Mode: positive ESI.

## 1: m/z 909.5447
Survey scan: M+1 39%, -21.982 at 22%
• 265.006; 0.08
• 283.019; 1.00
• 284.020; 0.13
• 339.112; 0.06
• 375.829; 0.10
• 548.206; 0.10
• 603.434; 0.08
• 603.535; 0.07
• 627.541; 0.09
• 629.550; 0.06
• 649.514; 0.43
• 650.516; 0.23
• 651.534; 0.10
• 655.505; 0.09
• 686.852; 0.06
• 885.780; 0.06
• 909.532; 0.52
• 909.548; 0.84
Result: Likely formula C47H83O13P ([M+Na]+, ion C47H83NaO13P+). Eluted at 725 s. Collision energy 15.

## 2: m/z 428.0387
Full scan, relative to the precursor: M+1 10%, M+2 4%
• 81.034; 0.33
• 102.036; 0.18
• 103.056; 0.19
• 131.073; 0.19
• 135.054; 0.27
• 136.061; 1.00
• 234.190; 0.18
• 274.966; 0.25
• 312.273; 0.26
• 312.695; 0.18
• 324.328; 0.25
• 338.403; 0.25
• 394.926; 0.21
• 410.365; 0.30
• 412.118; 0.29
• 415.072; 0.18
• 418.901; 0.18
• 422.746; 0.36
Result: Ion formula C10H16N5O10P2+; adduct and structure open. A better scan would help confirm this. Some main peaks are unassigned, so the spectrum may be mixed. Eluted at 727 s. Collision energy 15.

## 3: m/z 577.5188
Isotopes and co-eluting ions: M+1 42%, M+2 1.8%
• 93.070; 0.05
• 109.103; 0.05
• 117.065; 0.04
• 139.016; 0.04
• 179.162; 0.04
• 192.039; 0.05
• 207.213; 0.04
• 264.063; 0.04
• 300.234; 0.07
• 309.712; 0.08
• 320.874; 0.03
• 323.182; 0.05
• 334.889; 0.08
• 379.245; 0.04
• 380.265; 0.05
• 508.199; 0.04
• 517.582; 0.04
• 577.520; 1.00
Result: Ion formula probably C37H69O4+. A better scan would help confirm this. Eluted at 723 s. Collision energy 15.

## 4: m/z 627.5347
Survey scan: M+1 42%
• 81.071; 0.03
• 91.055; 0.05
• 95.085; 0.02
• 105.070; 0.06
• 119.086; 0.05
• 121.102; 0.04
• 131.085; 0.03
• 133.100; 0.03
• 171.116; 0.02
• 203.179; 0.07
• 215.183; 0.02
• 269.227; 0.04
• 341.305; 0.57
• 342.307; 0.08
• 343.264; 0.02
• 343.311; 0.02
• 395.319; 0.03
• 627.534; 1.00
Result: Ion formula probably C41H71O4+. Eluted at 726 s. Collision energy 15.
Fragment ions: 81.071 C6H9+; 91.055 C7H7+; 95.085 C7H11+; 105.070 C8H9+; 119.086 C9H11+; 121.102 C9H13+; 131.085 C10H11+; 133.100 C10H13+; 203.179 C15H23+; 269.227 C20H29+; 341.305 C21H41O3+; 395.319 C24H43O4+; 627.534 precursor

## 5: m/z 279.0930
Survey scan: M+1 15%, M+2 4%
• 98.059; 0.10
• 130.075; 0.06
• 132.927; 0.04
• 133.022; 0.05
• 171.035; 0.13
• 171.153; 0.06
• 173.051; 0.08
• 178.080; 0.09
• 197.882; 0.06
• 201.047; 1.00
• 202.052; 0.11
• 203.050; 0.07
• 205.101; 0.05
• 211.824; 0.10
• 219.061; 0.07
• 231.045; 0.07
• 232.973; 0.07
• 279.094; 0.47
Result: Tentatively Triphenylphosphine oxide, O=P(c1ccccc1)(c1ccccc1)c1ccccc1 (C18H15OP, [M+H]+). Class: Benzene and substituted derivatives. Eluted at 726 s. Collision energy 15.
Structure candidates for C18H15OP [M+H]+, most likely first: Triphenylphosphine oxide, O=P(c1ccccc1)(c1ccccc1)c1ccccc1 0.62; none of these 0.38
Fragment ions: 201.047 C12H10OP+; 279.094 precursor

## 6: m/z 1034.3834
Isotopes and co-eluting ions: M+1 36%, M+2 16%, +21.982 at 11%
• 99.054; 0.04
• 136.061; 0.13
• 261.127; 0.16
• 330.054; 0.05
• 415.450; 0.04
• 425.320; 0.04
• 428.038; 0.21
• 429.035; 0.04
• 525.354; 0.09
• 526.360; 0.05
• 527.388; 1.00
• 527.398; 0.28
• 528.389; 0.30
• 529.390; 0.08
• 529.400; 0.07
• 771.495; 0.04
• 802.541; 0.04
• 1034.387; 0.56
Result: Ion formula C39H71N7O17P3S+; adduct and structure open. Some main peaks are unassigned, so the spectrum may be mixed. Eluted at 724 s. Collision energy 15.

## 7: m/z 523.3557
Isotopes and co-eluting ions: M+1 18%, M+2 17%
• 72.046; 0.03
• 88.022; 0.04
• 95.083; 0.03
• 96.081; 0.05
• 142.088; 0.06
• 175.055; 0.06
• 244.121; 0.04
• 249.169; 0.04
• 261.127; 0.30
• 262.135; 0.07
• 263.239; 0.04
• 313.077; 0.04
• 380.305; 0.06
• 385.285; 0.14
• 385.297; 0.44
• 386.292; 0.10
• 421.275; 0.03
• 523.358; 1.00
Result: No confident match or formula. Eluted at 722 s. Collision energy 15.

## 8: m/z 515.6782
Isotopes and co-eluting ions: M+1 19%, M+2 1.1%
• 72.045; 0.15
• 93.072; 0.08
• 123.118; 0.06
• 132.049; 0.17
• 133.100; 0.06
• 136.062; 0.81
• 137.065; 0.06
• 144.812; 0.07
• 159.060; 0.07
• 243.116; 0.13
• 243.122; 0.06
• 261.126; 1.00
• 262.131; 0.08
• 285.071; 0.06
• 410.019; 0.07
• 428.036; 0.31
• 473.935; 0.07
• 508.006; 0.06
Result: Unassigned. Eluted at 720 s. Collision energy 15.

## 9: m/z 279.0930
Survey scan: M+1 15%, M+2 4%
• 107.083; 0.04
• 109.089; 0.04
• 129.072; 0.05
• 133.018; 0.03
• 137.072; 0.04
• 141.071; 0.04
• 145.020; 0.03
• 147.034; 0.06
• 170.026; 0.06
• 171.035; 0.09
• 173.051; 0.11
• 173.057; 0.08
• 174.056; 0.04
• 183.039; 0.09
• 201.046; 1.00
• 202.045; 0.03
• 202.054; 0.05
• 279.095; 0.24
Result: Tentatively Triphenylphosphine oxide, O=P(c1ccccc1)(c1ccccc1)c1ccccc1 (C18H15OP, [M+H]+). Class: Benzene and substituted derivatives. Eluted at 726 s. Collision energy 15.
Structure candidates for C18H15OP [M+H]+, most likely first: Triphenylphosphine oxide, O=P(c1ccccc1)(c1ccccc1)c1ccccc1 0.69; none of these 0.31
Fragment ions: 201.046 C12H10OP+; 279.095 precursor

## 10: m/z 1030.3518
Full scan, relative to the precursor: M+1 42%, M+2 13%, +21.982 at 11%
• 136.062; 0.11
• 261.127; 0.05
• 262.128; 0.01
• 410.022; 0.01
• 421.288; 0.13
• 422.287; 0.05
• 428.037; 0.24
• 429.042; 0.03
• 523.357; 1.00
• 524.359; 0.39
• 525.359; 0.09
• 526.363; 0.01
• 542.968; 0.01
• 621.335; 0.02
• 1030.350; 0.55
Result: Ion formula C39H67N7O17P3S+; adduct and structure open. Some main peaks are unassigned, so the spectrum may be mixed. Eluted at 720 s. Collision energy 15.

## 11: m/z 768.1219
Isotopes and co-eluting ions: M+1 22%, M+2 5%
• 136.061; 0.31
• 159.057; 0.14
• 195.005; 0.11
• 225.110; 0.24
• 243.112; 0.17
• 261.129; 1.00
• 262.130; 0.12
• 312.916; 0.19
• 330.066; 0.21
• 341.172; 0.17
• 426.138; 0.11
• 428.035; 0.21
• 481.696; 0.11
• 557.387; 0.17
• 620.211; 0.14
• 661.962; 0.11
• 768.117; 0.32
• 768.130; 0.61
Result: [M+H]+ of C21H36N7O16P3S, probably Coenzyme a, CC(C)(COP(=O)(O)OP(=O)(O)OCC1OC(n2cnc3c(N)ncnc32)C(O)C1OP(=O)(O)O)C(O)C(=O)NCCC(=O)NCCS. Eluted at 725 s. Collision energy 15.
Structure candidates for C21H36N7O16P3S [M+H]+, most likely first: Coenzyme a, CC(C)(COP(=O)(O)OP(=O)(O)OCC1OC(n2cnc3c(N)ncnc32)C(O)C1OP(=O)(O)O)C(O)C(=O)NCCC(=O)NCCS 0.78; CC(C)(COP(=O)(O)OP(=O)(O)OCC1OC(n2cnc3c(N)ncnc32)C(OP(=O)(O)O)C1O)C(O)C(=O)NCCC(=O)NCCS 0.05; CC(C)(CC(O)C(=O)NCCC(=O)NCCS)OP(=O)(O)OP(=O)(O)OCC1OC(n2cnc3c(N)ncnc32)C(O)C1OP(=O)(O)O 0.04; none of these 0.13

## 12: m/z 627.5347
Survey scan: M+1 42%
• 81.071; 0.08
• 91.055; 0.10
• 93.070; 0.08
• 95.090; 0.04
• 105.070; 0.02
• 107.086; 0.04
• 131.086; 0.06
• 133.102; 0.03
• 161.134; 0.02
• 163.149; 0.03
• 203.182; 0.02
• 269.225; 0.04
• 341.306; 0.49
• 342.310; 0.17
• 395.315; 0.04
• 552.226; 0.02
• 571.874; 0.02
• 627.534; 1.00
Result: Ion formula probably C41H71O4+. Eluted at 726 s. Collision energy 15.
Fragment ions: 81.071 C6H9+; 91.055 C7H7+; 93.070 C7H9+; 105.070 C8H9+; 107.086 C8H11+; 131.086 C10H11+; 133.102 C10H13+; 163.149 C12H19+; 269.225 C20H29+; 341.306 C21H41O3+; 395.315 C24H43O4+; 627.534 precursor

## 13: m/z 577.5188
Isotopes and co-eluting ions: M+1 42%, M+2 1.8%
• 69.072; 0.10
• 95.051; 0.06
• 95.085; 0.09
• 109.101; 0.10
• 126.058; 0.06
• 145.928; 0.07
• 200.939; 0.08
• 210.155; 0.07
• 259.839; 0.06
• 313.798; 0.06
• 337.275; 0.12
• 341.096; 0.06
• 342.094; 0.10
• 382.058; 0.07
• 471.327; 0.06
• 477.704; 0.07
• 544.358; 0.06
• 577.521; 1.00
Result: Ion formula probably C37H69O4+. A better scan would help confirm this. Eluted at 723 s. Collision energy 15.

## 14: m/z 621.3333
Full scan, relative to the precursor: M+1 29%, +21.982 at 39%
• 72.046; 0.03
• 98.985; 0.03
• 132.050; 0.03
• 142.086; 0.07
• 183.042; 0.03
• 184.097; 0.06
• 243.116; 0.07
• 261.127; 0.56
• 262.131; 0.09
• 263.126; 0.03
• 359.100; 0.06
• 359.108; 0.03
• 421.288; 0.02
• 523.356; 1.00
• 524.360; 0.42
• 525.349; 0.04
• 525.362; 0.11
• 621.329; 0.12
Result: Tentatively CCCCCC=CCC=CCCCCCCCC(=O)SCCNC(=O)CCNC(=O)C(O)C(C)(C)COP(=O)(O)O or a related isomer (C29H53N2O8PS, [M+H]+). Class: Carboxylic acids and derivatives. Eluted at 728 s. Collision energy 15.
Structure candidates for C29H53N2O8PS [M+H]+, most likely first: CCCCCC=CCC=CCCCCCCCC(=O)SCCNC(=O)CCNC(=O)C(O)C(C)(C)COP(=O)(O)O 0.45; none of these 0.55
Fragment ions: 142.086 C7H12NO2+; 184.097 C9H14NO3+; 523.356 C29H51N2O4S+; 621.329 precursor

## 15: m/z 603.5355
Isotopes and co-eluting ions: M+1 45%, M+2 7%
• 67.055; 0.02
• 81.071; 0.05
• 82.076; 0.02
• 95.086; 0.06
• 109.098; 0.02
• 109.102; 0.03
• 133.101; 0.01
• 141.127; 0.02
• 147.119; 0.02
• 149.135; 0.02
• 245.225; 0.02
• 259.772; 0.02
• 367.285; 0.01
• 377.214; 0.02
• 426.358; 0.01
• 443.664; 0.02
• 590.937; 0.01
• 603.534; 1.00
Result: Not annotated. Eluted at 723 s. Collision energy 15.

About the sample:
Instrument: Waters SYNAPT G2-S
